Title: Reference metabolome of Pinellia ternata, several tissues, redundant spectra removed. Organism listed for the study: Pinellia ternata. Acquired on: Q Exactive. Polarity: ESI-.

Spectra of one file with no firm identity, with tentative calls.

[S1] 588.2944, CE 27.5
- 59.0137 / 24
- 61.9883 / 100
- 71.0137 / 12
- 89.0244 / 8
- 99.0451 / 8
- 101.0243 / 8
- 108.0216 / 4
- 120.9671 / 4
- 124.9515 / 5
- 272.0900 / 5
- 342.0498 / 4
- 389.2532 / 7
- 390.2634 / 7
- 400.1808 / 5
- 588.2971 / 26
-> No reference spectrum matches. No confident formula. Low-mass fragments fit 101.0243 C4H5O3-, 99.0451 C5H7O2-, 89.0244 C3H5O3-, 71.0137 C3H3O2-, 59.0137 C2H3O2-.

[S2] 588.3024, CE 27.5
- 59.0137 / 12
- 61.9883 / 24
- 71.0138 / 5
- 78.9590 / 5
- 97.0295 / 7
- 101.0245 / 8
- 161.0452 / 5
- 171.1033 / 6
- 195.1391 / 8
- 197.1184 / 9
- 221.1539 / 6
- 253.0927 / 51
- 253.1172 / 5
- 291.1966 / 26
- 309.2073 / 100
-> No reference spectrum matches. No confident formula. Low-mass fragments fit 171.1033 C9H15O3-, 101.0245 C4H5O3-, 97.0295 C5H5O2-, 71.0138 C3H3O2-, 59.0137 C2H3O2-.

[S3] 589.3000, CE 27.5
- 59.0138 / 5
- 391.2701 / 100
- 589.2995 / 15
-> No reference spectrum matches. Formula candidates: C32H45O10- (91% of fragment height). Low-mass fragments fit 59.0138 C2H3O2-.

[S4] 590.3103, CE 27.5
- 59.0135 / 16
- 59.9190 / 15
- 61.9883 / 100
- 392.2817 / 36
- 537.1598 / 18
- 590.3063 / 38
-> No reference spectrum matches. Formula candidates: C28H49NO10P- (72% of fragment height). Assuming C28H49NO10P-: fragments: 392.2817 C23H38NO4-, 59.0135 C2H3O2-.

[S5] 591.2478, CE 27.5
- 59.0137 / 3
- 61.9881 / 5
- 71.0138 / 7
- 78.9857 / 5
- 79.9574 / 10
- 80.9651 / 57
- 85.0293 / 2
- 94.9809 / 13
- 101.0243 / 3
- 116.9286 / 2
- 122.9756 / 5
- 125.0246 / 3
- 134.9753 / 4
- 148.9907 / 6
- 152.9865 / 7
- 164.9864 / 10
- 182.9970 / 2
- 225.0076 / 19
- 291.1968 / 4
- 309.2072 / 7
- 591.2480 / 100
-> Ion C27H43O12S-, likely [M-H]- of C27H44O12S; structure open. Estimated probability 0.77.
Assigned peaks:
m/z 59.0137 C2H3O2-
m/z 71.0138 C3H3O2-
m/z 78.9857 CH3O2S-
m/z 80.9651 HO3S-
m/z 85.0293 C4H5O2-
m/z 94.9809 CH3O3S-
m/z 101.0243 C4H5O3-
m/z 122.9756 C2H3O4S-
m/z 125.0246 C6H5O3-
m/z 134.9753 C3H3O4S-
m/z 148.9907 C4H5O4S-
m/z 152.9865 C3H5O5S-
m/z 164.9864 C4H5O5S-
m/z 182.9970 C4H7O6S-
m/z 225.0076 C6H9O7S-
m/z 291.1968 C18H27O3-
m/z 309.2072 C18H29O4-
m/z 591.2480 precursor

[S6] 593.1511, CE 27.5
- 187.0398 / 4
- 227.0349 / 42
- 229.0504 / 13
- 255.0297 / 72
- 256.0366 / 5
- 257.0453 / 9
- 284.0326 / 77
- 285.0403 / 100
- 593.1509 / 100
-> Tentatively kaempferol-3-O-rutinoside, CC1OC(OCC2OC(Oc3c(-c4ccc(O)cc4)oc4cc(O)cc(O)c4c3=O)C(O)C(O)C2O)C(O)C(O)C1O or a related isomer (C27H30O15, [M-H]-). Likely class: Flavonoids. Estimated probability 0.67.
Possible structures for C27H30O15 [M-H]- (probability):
0.67 kaempferol-3-O-rutinoside, CC1OC(OCC2OC(Oc3c(-c4ccc(O)cc4)oc4cc(O)cc(O)c4c3=O)C(O)C(O)C2O)C(O)C(O)C1O
0.03 Kaempferol-3-O-glucoside-3''-rhamnoside, CC1OC(OC2C(O)C(CO)OC(Oc3c(-c4ccc(O)cc4)oc4cc(O)cc(O)c4c3=O)C2O)C(O)C(O)C1O
0.03 Kaempferol-7-O-neohesperidoside, CC1OC(OC2C(Oc3c(-c4ccc(O)cc4)oc4cc(O)cc(O)c4c3=O)OC(CO)C(O)C2O)C(O)C(O)C1O
0.27 not listed
Assigned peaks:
m/z 187.0398 C11H7O3-
m/z 227.0349 C13H7O4-
m/z 229.0504 C13H9O4-
m/z 257.0453 C14H9O5-
m/z 284.0326 C15H8O6-•
m/z 285.0403 C15H9O6-
m/z 593.1509 precursor

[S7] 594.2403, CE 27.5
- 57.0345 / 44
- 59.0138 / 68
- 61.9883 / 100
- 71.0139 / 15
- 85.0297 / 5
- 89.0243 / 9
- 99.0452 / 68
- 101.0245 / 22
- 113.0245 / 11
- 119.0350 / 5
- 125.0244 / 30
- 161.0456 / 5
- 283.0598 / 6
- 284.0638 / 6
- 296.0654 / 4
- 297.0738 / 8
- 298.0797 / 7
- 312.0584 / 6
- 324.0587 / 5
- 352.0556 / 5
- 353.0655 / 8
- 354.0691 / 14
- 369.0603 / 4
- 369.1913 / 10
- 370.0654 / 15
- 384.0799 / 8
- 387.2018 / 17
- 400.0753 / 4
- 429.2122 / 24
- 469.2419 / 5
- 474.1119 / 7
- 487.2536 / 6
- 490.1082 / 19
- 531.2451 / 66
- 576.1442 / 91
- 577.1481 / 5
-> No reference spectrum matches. No confident formula. Low-mass fragments fit 125.0244 C6H5O3-, 113.0245 C5H5O3-, 101.0245 C4H5O3-, 99.0452 C5H7O2-, 89.0243 C3H5O3-, 71.0139 C3H3O2-, 59.0138 C2H3O2-, 57.0345 C3H5O-.

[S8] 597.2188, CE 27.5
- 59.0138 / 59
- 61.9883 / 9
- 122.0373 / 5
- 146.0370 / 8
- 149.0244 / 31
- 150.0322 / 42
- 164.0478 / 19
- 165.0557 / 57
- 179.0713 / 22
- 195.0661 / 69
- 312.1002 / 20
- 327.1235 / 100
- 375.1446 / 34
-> Tentatively Citrusin A, COc1cc(C=CCO)ccc1OC(CO)C(O)c1ccc(OC2OC(CO)C(O)C(O)C2O)c(OC)c1 or a related isomer (C26H34O12, [M+CH3COO]-). Likely class: Lignan glycosides. Estimated probability 0.53.
Possible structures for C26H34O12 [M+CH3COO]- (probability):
0.53 Citrusin A, COc1cc(C=CCO)ccc1OC(CO)C(O)c1ccc(OC2OC(CO)C(O)C(O)C2O)c(OC)c1
0.08 COc1ccc(C=CCO)cc1OC(CO)C(O)c1ccc(OC2OC(CO)C(O)C(O)C2O)c(OC)c1
0.03 COc1cc(C(O)C(CO)Oc2ccc(C=CCOC3OC(CO)C(O)C(O)C3O)cc2OC)ccc1O
0.36 not listed
Assigned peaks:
m/z 59.0138 C2H3O2-
m/z 149.0244 C8H5O3-
m/z 150.0322 C8H6O3-•
m/z 164.0478 C9H8O3-•
m/z 165.0557 C9H9O3-
m/z 179.0713 C10H11O3-
m/z 195.0661 C10H11O4-
m/z 312.1002 C18H16O5-•
m/z 327.1235 C19H19O5-
m/z 375.1446 C20H23O7-

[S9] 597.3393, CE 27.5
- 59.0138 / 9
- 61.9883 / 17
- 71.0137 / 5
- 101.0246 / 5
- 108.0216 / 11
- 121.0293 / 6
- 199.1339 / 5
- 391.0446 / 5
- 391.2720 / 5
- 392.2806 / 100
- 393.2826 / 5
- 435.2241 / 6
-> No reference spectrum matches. Formula candidates: C30H49N2O10- (85% of fragment height). Low-mass fragments fit 71.0137 C3H3O2-, 59.0138 C2H3O2-.

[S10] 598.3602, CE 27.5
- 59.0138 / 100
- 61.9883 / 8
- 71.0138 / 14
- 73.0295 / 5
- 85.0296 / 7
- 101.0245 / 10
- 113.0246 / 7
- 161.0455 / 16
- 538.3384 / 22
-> Best ion formula, uncertain: C31H52NO10-. Estimated probability 0.86.
Assigned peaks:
m/z 59.0138 C2H3O2-
m/z 71.0138 C3H3O2-
m/z 73.0295 C3H5O2-
m/z 85.0296 C4H5O2-
m/z 101.0245 C4H5O3-
m/z 113.0246 C5H5O3-
m/z 161.0455 C6H9O5-
m/z 538.3384 C29H48NO8-

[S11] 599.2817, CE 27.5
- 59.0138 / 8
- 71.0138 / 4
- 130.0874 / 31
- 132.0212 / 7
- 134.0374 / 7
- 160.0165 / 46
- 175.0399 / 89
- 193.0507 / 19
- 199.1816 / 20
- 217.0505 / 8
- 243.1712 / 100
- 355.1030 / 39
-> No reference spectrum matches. Formula candidates: C28H43N2O12- (92% of fragment height). If right, neutral C28H44N2O12, [M-H]-. Assuming C28H43N2O12-: fragment formulas: 355.1030 C16H19O9-, 243.1712 C12H23N2O3-, 217.0505 C12H9O4-, 199.1816 C11H23N2O-, 193.0507 C10H9O4-, 175.0399 C10H7O3-, 130.0874 C6H12NO2-, 71.0138 C3H3O2-, 59.0138 C2H3O2-.

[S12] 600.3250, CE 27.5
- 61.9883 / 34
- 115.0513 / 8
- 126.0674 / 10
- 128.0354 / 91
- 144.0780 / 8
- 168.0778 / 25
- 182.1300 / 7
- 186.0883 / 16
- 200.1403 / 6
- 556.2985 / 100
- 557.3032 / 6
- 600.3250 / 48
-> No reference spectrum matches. No confident formula. Low-mass fragments fit 168.0778 C7H10N3O2-, 144.0780 C5H10N3O2-, 128.0354 C5H6NO3-, 126.0674 C5H8N3O-, 115.0513 C4H7N2O2-.

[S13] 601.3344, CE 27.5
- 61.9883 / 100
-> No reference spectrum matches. Formula candidates: C29H49N2O11- (92% of fragment height).

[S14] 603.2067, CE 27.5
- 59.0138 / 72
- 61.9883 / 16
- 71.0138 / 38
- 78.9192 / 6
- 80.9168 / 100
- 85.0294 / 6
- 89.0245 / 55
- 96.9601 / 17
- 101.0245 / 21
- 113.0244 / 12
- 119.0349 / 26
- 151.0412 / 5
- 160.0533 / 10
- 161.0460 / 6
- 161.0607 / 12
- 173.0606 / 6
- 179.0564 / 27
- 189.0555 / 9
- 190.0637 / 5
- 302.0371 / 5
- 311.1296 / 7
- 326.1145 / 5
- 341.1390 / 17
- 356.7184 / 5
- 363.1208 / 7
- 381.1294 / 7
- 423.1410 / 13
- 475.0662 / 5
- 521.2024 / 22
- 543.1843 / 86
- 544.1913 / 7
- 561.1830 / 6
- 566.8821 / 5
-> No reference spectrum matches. No confident formula. Low-mass fragments fit 161.0460 C6H9O5-, 119.0349 C4H7O4-, 113.0244 C5H5O3-, 101.0245 C4H5O3-, 89.0245 C3H5O3-, 85.0294 C4H5O2-, 71.0138 C3H3O2-, 59.0138 C2H3O2-. Possible markers: 89.0245 (lactate).

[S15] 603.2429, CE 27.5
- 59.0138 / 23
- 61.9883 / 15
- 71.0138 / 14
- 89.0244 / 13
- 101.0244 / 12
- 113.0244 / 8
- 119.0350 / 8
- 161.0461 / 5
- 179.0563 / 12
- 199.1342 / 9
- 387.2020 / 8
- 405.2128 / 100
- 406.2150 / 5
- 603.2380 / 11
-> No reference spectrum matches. No confident formula. Low-mass fragments fit 119.0350 C4H7O4-, 113.0244 C5H5O3-, 101.0244 C4H5O3-, 89.0244 C3H5O3-, 71.0138 C3H3O2-, 59.0138 C2H3O2-.

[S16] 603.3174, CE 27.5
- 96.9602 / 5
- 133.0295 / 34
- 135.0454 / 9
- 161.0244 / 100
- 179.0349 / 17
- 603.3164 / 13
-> Ion C33H47O10-, likely [M-H]- of C33H48O10; structure open. Estimated probability 0.71.
Assigned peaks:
m/z 133.0295 C8H5O2-
m/z 135.0454 C8H7O2-
m/z 161.0244 C9H5O3-
m/z 179.0349 C9H7O4-
m/z 603.3164 precursor
